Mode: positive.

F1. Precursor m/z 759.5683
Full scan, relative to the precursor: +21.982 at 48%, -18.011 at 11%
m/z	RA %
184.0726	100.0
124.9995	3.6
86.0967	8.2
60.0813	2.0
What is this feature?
A weak lead: PC 34:2, C42H80NO8P, [M+H]+. The selected precursor is its M+1 isotope peak. It comes off at 12.8 min. Collision energy 30.

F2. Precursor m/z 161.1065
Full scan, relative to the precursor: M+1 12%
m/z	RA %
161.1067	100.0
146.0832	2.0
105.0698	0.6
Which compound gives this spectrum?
Ion formula C10H13N2+; adduct and structure open. This scan alone may not settle the call. It comes off at 12.7 min. Collision energy 30.
Peaks:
m/z 105.0698 C8H9+ loss of C2H4N2
m/z 146.0832 C9H10N2+•
m/z 161.1067 precursor

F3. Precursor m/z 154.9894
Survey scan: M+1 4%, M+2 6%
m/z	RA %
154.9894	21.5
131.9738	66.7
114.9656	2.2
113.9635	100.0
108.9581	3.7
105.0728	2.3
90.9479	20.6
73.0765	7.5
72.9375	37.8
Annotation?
Likely inorganic or metal-containing ion. It comes off at 12.8 min. Collision energy 30.

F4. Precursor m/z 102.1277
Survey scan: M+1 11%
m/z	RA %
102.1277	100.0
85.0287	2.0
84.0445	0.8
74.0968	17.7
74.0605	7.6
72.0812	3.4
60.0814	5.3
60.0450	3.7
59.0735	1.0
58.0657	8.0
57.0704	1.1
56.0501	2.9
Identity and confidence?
Likely Triethylamine, CCN(CC)CC (C6H15N, [M+H]+). Likely class: Organonitrogen compounds. It comes off at 12.9 min. Collision energy 30.
Possible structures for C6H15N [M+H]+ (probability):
Triethylamine, CCN(CC)CC (0.74)
something else (0.26)
Peaks:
m/z 57.0704 C4H9+ loss of C2H7N
m/z 58.0657 C3H8N+ loss of C3H8
m/z 60.0814 C3H10N+ loss of C3H6
m/z 72.0812 C4H10N+ loss of C2H6
m/z 74.0968 C4H12N+ loss of C2H4
m/z 102.1277 precursor

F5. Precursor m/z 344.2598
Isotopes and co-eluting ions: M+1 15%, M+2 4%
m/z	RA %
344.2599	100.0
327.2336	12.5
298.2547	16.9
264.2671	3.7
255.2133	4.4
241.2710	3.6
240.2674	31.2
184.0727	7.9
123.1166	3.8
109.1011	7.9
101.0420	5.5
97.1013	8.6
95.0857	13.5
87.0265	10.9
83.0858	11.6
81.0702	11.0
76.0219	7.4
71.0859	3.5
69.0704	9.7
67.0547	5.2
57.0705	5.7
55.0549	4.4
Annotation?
C19H38NO2S+; most likely C19H37NO2S as [M+H]+. No structure assigned. Likely class: Carboxylic acids and derivatives. It comes off at 12.8 min. Collision energy 30.
Possible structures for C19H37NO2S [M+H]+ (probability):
CCCCCCCCCCCCCCCC1NC(C(=O)O)CS1 (in silico) (0.22)
something else (0.78)
Peaks:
m/z 55.0549 C4H7+
m/z 57.0705 C4H9+
m/z 67.0547 C5H7+
m/z 69.0704 C5H9+
m/z 71.0859 C5H11+
m/z 76.0219 C2H6NS+
m/z 81.0702 C6H9+
m/z 83.0858 C6H11+
m/z 87.0265 C4H7S+
m/z 95.0857 C7H11+
m/z 97.1013 C7H13+
m/z 101.0420 C5H9S+
m/z 109.1011 C8H13+
m/z 123.1166 C9H15+
m/z 240.2674 C16H34N+
m/z 255.2133 C16H31S+ loss of C3H7NO2
m/z 327.2336 C19H35O2S+ loss of NH3
m/z 344.2599 precursor

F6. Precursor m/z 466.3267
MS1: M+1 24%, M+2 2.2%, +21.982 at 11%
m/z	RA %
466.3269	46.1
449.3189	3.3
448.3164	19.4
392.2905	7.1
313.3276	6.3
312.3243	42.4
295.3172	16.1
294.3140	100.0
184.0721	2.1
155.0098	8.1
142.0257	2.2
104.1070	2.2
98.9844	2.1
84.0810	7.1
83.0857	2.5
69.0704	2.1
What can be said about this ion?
Ion formula C23H49NO6P+; adduct and structure open. It comes off at 12.8 min. Collision energy 30.

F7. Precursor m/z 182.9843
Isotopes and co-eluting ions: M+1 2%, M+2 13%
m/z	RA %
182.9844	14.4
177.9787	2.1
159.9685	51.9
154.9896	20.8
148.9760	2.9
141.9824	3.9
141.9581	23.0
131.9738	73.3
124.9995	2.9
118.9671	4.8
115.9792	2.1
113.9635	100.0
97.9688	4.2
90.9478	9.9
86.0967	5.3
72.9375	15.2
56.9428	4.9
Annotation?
Likely inorganic or metal-containing ion. It comes off at 12.8 min. Collision energy 30.

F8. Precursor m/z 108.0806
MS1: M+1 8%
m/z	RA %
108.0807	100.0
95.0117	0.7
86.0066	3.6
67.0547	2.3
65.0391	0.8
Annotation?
Ion formula C7H10N+; adduct and structure open. It comes off at 12.8 min. Collision energy 30.

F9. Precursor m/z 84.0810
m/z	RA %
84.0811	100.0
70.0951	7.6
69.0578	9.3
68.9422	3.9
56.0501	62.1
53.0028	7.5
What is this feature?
Best ion formula, uncertain: C5H10N+. The spectrum may be mixed. It comes off at 12.9 min. Collision energy 30.
Peaks:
m/z 56.0501 C3H6N+ loss of C2H4
m/z 84.0811 precursor

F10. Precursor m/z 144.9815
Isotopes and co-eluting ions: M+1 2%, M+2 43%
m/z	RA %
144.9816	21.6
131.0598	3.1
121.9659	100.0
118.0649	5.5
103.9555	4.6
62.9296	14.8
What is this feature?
Likely inorganic or metal-containing ion. It comes off at 12.8 min. Collision energy 30.

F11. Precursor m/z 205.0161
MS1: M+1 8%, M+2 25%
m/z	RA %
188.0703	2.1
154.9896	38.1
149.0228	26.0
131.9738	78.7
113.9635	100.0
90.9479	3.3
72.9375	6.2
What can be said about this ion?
Likely inorganic or metal-containing ion. It comes off at 12.9 min. Collision energy 30.

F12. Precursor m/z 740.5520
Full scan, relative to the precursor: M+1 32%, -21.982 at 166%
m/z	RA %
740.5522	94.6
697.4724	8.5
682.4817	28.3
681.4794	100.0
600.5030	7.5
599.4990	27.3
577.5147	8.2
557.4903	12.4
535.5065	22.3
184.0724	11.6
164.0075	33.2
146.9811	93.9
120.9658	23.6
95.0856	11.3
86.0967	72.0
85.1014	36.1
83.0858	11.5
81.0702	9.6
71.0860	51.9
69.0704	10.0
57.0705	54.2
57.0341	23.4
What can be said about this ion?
Ion formula C40H80NNaO7P+; adduct and structure open. Likely class: Glycerophospholipids. It comes off at 12.7 min. Collision energy 30.
Peaks:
m/z 57.0341 C3H5O+
m/z 57.0705 C4H9+
m/z 69.0704 C5H9+
m/z 71.0860 C5H11+
m/z 81.0702 C6H9+
m/z 83.0858 C6H11+
m/z 85.1014 C6H13+
m/z 86.0967 C5H12N+
m/z 95.0856 C7H11+
m/z 146.9811 C2H5NaO4P+
m/z 164.0075 C2H8NNaO4P+
m/z 577.5147 C35H70NaO4+
m/z 740.5522 precursor

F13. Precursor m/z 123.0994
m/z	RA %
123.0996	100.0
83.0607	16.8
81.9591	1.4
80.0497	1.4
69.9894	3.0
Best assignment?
Best ion formula, uncertain: C8H12N+. The selected precursor is its M+1 isotope peak. The spectrum may be mixed. It comes off at 12.8 min. Collision energy 30.

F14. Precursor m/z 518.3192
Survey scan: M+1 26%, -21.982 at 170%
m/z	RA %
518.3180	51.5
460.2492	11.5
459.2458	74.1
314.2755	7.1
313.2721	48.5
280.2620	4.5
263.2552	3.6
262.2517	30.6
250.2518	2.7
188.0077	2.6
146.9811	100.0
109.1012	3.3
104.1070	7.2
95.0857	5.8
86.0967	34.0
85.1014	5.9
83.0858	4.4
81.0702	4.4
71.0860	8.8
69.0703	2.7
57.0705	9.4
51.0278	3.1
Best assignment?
Probably LPC 16:0, C24H50NO7P, as [M+Na]+. It comes off at 12.7 min. Collision energy 30.
Peaks:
m/z 57.0705 C4H9+
m/z 71.0860 C5H11+
m/z 81.0702 C6H9+
m/z 83.0858 C6H11+
m/z 85.1014 C6H13+
m/z 86.0967 C5H12N+
m/z 95.0857 C7H11+
m/z 104.1070 C5H14NO+
m/z 146.9811 C2H5NaO4P+
m/z 262.2517 C18H32N+
m/z 518.3180 precursor

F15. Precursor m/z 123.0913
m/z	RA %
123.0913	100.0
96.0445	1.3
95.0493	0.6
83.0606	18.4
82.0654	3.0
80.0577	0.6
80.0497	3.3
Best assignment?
Tentative formulas, best first: C7H11N2+ (score 0.70, explains 74%). If right, neutral C7H10N2, [M+H]+. Assuming C7H11N2+: assigned ions: 83.0606 C4H7N2+, 82.0654 C5H8N+, 80.0497 C5H6N+. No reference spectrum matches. The spectrum may be mixed. It comes off at 12.8 min. Collision energy 30.

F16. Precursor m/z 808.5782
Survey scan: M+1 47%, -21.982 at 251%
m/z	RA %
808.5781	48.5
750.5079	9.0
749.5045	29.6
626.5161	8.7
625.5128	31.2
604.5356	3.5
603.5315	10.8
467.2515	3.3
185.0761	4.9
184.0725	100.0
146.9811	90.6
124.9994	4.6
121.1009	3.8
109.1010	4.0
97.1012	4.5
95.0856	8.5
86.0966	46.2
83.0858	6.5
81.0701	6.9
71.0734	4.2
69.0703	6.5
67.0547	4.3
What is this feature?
Best ion formula, uncertain: C44H84NNaO8P+. Likely class: Glycerophospholipids. It comes off at 12.8 min. Collision energy 30.
Peaks:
m/z 67.0547 C5H7+
m/z 69.0703 C5H9+
m/z 81.0701 C6H9+
m/z 83.0858 C6H11+
m/z 86.0966 C5H12N+
m/z 95.0856 C7H11+
m/z 97.1012 C7H13+
m/z 109.1010 C8H13+
m/z 146.9811 C2H5NaO4P+
m/z 603.5315 C37H72NaO4+
m/z 808.5781 precursor

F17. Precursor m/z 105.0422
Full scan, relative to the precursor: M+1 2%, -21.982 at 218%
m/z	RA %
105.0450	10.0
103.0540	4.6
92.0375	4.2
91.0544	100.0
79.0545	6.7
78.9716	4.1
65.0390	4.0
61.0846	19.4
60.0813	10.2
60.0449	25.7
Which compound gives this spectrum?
No confident formula. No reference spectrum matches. It comes off at 12.8 min. Collision energy 30.

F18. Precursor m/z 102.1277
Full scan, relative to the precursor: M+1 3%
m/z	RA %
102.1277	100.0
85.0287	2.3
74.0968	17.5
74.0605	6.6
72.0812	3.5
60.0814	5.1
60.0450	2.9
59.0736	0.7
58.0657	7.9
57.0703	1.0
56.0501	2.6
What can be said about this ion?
Likely Triethylamine, CCN(CC)CC (C6H15N, [M+H]+). Likely class: Organonitrogen compounds. It comes off at 12.8 min. Collision energy 30.
Possible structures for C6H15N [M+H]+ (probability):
Triethylamine, CCN(CC)CC (0.73)
something else (0.27)
Peaks:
m/z 57.0703 C4H9+ loss of C2H7N
m/z 58.0657 C3H8N+ loss of C3H8
m/z 60.0814 C3H10N+ loss of C3H6
m/z 72.0812 C4H10N+ loss of C2H6
m/z 74.0968 C4H12N+ loss of C2H4
m/z 102.1277 precursor

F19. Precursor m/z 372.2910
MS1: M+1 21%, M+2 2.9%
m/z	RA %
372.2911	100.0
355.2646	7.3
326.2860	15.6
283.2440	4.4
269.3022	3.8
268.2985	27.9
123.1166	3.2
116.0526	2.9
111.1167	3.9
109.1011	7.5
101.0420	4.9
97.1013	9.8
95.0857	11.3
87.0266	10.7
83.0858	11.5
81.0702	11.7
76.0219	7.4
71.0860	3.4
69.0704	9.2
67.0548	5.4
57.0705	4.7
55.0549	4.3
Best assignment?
C21H42NO2S+; most likely C21H41NO2S as [M+H]+. No structure assigned. Likely class: Carboxylic acids and derivatives. It comes off at 12.8 min. Collision energy 30.
Possible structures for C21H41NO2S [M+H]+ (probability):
CCCCCCCCCCCCCCCCCC1NC(C(=O)O)CS1 (in silico) (0.20)
something else (0.80)
Peaks:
m/z 55.0549 C4H7+
m/z 57.0705 C4H9+
m/z 67.0548 C5H7+
m/z 69.0704 C5H9+
m/z 71.0860 C5H11+
m/z 76.0219 C2H6NS+
m/z 81.0702 C6H9+
m/z 83.0858 C6H11+
m/z 87.0266 C4H7S+
m/z 95.0857 C7H11+
m/z 97.1013 C7H13+
m/z 101.0420 C5H9S+
m/z 109.1011 C8H13+
m/z 111.1167 C8H15+
m/z 116.0526 C5H10NS+
m/z 123.1166 C9H15+
m/z 283.2440 C18H35S+ loss of C3H7NO2
m/z 326.2860 C20H40NS+ loss of CH2O2
m/z 372.2911 precursor

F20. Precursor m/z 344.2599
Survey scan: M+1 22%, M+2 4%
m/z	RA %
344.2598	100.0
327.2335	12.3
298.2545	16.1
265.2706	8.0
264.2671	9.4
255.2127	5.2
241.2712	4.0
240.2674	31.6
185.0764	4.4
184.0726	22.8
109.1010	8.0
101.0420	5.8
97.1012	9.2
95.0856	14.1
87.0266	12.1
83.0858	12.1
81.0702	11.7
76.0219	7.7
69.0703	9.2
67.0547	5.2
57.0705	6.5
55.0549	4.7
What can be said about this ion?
Mass differences fit NH3 to 327.2335. Fragments with one fitting formula: 109.1010 C8H13+, 97.1012 C7H13+, 95.0856 C7H11+, 83.0858 C6H11+, 81.0702 C6H9+, 69.0703 C5H9+, 67.0547 C5H7+. No confident formula. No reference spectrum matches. It comes off at 12.9 min. Collision energy 30.

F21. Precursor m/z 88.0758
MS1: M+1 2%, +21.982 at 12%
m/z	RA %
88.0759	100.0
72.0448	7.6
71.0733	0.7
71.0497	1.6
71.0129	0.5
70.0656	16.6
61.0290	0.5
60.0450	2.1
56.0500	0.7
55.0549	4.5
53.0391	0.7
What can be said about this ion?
C4H10NO+; most likely C4H9NO as [M+H]+. No structure assigned. It comes off at 12.8 min. Collision energy 30.
Possible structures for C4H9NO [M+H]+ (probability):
Dimethylacetamide, CC(=O)N(C)C (0.32)
Isobutyramide, CC(C)C(N)=O (0.13)
Butyramide, CCCC(N)=O (0.07)
2-methylazetidin-2-ol, CC1(O)CCN1 (0.06)
2-amino-2-methylcyclopropan-1-ol, CC1(N)CC1O (0.04)
something else (0.38)
Peaks:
m/z 53.0391 C4H5+ loss of H2O + NH3
m/z 56.0500 C3H6N+ loss of CH4O
m/z 60.0450 C2H6NO+ loss of C2H4
m/z 70.0656 C4H8N+ loss of H2O
m/z 71.0497 C4H7O+ loss of NH3
m/z 72.0448 C3H6NO+ loss of CH4
m/z 88.0759 precursor

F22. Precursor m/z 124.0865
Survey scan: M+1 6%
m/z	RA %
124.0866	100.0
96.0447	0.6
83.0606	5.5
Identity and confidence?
Ion formula C6H10N3+; adduct and structure open. This scan alone may not settle the call. It comes off at 12.8 min. Collision energy 30.
Peaks:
m/z 83.0606 C4H7N2+ loss of C2H3N
m/z 124.0866 precursor

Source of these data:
Organism or sample type: Homo sapiens
Strain: RKO
Time: 72 h pyruvate deprivation
Material: colorectal cancer cells
Treatment: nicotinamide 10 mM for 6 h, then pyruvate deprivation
Method: positive mode, HSS T3 reversed phase
Run details: sample source: cell
Title: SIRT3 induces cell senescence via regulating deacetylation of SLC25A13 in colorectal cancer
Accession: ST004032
